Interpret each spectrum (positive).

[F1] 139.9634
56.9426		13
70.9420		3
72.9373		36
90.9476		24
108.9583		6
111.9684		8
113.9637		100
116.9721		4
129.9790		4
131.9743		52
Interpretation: Reads as inorganic or metal-containing ion. Retention time: 1.2 min.

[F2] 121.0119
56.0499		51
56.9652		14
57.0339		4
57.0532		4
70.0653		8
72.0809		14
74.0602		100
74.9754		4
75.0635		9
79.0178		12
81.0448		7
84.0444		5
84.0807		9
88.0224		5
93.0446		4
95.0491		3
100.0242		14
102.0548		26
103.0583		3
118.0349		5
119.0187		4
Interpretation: No formula scored well. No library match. Retention time: 0.4 min.

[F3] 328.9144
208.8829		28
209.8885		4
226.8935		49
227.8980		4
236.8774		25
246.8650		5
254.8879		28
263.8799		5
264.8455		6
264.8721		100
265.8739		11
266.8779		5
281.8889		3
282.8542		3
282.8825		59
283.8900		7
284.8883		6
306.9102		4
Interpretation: Reads as inorganic or metal-containing ion. Retention time: 0.2 min.

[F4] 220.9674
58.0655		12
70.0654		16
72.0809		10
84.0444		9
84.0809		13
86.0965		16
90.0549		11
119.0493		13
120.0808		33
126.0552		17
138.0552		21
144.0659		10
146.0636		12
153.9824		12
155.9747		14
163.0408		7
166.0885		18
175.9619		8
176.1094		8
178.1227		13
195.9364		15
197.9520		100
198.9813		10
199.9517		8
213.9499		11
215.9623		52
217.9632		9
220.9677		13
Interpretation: No formula scored well. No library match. Retention time: 0.9 min.

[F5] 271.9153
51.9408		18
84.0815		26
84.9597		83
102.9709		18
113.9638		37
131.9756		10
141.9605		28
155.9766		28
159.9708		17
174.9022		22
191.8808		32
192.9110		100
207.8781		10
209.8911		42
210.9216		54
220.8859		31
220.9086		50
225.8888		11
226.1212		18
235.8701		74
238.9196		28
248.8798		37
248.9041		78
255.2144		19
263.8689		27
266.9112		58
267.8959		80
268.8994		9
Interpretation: Reads as inorganic or metal-containing ion. Retention time: 0.3 min.

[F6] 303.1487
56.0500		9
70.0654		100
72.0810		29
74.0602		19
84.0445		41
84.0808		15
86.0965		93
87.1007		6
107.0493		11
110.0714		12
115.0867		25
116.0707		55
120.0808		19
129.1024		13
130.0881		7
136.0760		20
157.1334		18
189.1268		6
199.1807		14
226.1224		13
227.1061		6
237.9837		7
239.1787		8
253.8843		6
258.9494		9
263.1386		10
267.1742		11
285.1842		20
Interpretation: By mass alone: 120.0808 C8H10N+, 116.0707 C5H10NO2+, 115.0867 C5H11N2O+, 86.0965 C5H12N+, 84.0808 C5H10N+, 84.0445 C4H6NO+, 74.0602 C3H8NO+, 72.0810 C4H10N+, 70.0654 C4H8N+, 56.0500 C3H6N+. Formula candidates: C12H23N4O3S+ 0.13. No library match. Retention time: 1.7 min.

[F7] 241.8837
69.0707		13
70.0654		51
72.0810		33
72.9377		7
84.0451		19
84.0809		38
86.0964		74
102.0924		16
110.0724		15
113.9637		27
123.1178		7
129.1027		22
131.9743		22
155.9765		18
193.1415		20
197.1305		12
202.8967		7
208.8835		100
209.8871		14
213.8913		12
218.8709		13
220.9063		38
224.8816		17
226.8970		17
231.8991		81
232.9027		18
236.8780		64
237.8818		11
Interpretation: No formula scored well. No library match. Retention time: 1.1 min.

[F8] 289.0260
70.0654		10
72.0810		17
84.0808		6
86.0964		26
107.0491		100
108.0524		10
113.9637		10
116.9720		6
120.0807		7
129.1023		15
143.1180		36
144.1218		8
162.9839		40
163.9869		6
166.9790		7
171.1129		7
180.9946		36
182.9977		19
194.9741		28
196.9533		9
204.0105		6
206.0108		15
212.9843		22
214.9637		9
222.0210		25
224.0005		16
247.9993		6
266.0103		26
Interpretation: By mass alone: 86.0964 C5H12N+, 84.0808 C5H10N+, 72.0810 C4H10N+, 70.0654 C4H8N+. No formula scored well. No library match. Retention time: 1.7 min.

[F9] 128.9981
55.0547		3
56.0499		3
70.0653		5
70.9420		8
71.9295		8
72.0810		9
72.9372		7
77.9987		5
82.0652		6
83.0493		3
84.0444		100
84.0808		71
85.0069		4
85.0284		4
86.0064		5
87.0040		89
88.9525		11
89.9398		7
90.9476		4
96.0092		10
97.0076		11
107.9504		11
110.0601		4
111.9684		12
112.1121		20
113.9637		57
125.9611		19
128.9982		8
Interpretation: No formula scored well. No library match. Retention time: 0.7 min.

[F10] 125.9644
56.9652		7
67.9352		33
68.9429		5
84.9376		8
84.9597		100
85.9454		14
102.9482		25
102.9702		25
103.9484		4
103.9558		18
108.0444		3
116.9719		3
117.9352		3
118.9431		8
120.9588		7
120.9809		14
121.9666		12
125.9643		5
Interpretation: Reads as inorganic or metal-containing ion. Retention time: 0.2 min.

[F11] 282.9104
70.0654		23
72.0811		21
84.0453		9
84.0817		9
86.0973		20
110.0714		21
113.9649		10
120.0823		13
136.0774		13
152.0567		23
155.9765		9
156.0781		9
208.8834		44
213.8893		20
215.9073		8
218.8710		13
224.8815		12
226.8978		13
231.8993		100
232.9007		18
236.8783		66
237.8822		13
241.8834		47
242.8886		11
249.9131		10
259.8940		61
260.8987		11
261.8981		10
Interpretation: Reads as inorganic or metal-containing ion. Retention time: 0.9 min.

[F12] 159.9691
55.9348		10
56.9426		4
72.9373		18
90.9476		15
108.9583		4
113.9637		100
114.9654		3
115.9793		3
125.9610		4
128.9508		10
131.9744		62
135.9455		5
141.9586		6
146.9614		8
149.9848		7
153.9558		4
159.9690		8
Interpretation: Reads as inorganic or metal-containing ion. Retention time: 0.8 min.

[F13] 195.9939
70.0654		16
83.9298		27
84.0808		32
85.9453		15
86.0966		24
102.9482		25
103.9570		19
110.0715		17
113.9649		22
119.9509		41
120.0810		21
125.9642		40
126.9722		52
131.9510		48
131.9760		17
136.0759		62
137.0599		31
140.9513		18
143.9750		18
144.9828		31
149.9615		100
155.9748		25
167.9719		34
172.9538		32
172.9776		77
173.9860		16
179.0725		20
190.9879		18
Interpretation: Reads as inorganic or metal-containing ion. Retention time: 0.8 min.

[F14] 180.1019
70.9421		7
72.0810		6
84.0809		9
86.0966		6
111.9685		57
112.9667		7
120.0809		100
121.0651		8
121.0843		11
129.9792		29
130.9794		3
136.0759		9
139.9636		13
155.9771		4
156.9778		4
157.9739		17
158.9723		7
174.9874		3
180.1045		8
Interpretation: Best structure, with high confidence: Methyl l-phenylalaninate, COC(=O)C(N)Cc1ccccc1 (C10H13NO2, [M+H]+). Much of the strong signal is not assigned to this ion. Retention time: 1.5 min.

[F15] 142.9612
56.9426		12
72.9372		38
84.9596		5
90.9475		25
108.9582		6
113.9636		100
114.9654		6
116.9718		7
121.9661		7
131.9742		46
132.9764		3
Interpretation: Reads as inorganic or metal-containing ion. Retention time: 0.2 min.

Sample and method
Source: Mus musculus
Mass spectrometer: Q-Exactive
Preparation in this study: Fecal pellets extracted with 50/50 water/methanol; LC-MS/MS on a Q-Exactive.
This injection: treatment: intermittent hypoxia (IHH); setting: In chamber; genotype: LDLR knockout; latitude and longitude as deposited: 32.84 N, 117.26 W; material: feces; time: collection 9; extract: 50/50 water/methanol; dose: 8 weeks; cage: 1; medium: high-fat diet
Study: Mouse Fecal Metabolites
Keywords: Mouse, Fecal, Feces
Accession: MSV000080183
